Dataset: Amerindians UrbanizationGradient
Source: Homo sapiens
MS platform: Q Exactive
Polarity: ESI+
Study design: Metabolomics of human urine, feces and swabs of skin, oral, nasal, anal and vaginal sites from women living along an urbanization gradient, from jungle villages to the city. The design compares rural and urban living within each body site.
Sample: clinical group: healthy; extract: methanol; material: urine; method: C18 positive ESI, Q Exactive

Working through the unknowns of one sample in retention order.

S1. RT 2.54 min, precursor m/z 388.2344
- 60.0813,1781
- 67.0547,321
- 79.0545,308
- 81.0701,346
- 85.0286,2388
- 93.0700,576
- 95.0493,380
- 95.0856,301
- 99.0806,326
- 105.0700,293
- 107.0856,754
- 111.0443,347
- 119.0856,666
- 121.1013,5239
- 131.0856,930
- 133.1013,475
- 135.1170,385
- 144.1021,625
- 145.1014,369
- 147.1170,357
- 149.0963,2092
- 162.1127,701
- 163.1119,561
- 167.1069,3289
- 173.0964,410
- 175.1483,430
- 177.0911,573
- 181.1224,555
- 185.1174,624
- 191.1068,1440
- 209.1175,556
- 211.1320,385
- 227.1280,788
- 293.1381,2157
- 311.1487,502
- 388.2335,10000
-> A weak lead: CAR 12:2;O3, C19H33NO7, [M+H]+.
Assigned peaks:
m/z 388.2335 C19H34NO7+ precursor
m/z 311.1487 C16H23O6+ (loss of C3H11NO)
m/z 293.1381 C16H21O5+ (loss of C3H13NO2)
m/z 227.1280 C12H19O4+
m/z 211.1320 C12H19O3+
m/z 209.1175 C12H17O3+
m/z 191.1068 C12H15O2+
m/z 185.1174 C10H17O3+
m/z 181.1224 C11H17O2+
m/z 177.0911 C11H13O2+
m/z 175.1483 C13H19+
m/z 173.0964 C12H13O+
m/z 167.1069 C10H15O2+
m/z 163.1119 C11H15O+
m/z 162.1127 C7H16NO3+
m/z 149.0963 C10H13O+
m/z 147.1170 C11H15+
m/z 145.1014 C11H13+
m/z 144.1021 C7H14NO2+
m/z 135.1170 C10H15+
m/z 133.1013 C10H13+
m/z 131.0856 C10H11+
m/z 121.1013 C9H13+
m/z 119.0856 C9H11+
m/z 111.0443 C6H7O2+
m/z 107.0856 C8H11+
m/z 105.0700 C8H9+
m/z 99.0806 C6H11O+
m/z 95.0856 C7H11+
m/z 95.0493 C6H7O+
m/z 93.0700 C7H9+
m/z 85.0286 C4H5O2+
m/z 81.0701 C6H9+
m/z 79.0545 C6H7+
m/z 67.0547 C5H7+
m/z 60.0813 C3H10N+

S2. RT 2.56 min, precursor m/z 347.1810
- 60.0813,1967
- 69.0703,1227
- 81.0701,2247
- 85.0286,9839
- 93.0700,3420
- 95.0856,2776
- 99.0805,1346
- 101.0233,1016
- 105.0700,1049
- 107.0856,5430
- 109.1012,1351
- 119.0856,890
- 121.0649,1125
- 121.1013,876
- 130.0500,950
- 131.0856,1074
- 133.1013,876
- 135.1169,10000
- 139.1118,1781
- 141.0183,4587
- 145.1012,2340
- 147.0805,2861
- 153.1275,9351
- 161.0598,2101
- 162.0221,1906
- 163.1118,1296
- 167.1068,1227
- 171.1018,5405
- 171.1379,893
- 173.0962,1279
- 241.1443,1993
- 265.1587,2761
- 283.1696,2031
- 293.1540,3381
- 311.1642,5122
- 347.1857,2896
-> Fragments with one fitting formula: 145.1012 C11H13+, 135.1169 C10H15+, 133.1013 C10H13+, 131.0856 C10H11+, 130.0500 C5H8NO3+, 121.1013 C9H13+, 119.0856 C9H11+, 109.1012 C8H13+, 107.0856 C8H11+, 105.0700 C8H9+, 101.0233 C4H5O3+, 95.0856 C7H11+, 93.0700 C7H9+, 85.0286 C4H5O2+, 81.0701 C6H9+, 69.0703 C5H9+, 60.0813 C3H10N+. Formula candidates: C15H27N2O7+ 0.22.

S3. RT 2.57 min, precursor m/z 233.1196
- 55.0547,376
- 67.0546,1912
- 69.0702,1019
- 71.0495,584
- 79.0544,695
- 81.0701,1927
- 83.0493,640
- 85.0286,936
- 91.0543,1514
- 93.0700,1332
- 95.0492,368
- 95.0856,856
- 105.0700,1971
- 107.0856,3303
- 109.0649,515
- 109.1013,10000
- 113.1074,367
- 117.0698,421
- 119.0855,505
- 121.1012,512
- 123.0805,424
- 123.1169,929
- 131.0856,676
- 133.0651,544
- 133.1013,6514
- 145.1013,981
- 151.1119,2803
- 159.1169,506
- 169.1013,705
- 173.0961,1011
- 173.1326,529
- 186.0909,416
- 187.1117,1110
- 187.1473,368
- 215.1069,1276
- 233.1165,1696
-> Tentative composition C11H21O3S+. This spectrum alone may not be enough to confirm it.
Assigned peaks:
m/z 151.1119 C10H15O+ (loss of CH6O2S)
m/z 145.1013 C11H13+ (loss of H8O3S)
m/z 133.1013 C10H13+
m/z 133.0651 C9H9O+
m/z 131.0856 C10H11+
m/z 123.1169 C9H15+
m/z 123.0805 C8H11O+
m/z 121.1012 C9H13+
m/z 119.0855 C9H11+
m/z 117.0698 C9H9+
m/z 109.1013 C8H13+
m/z 109.0649 C7H9O+
m/z 107.0856 C8H11+
m/z 105.0700 C8H9+
m/z 95.0856 C7H11+
m/z 93.0700 C7H9+
m/z 91.0543 C7H7+
m/z 85.0286 C4H5O2+
m/z 83.0493 C5H7O+
m/z 81.0701 C6H9+
m/z 79.0544 C6H7+
m/z 71.0495 C4H7O+
m/z 69.0702 C5H9+
m/z 67.0546 C5H7+
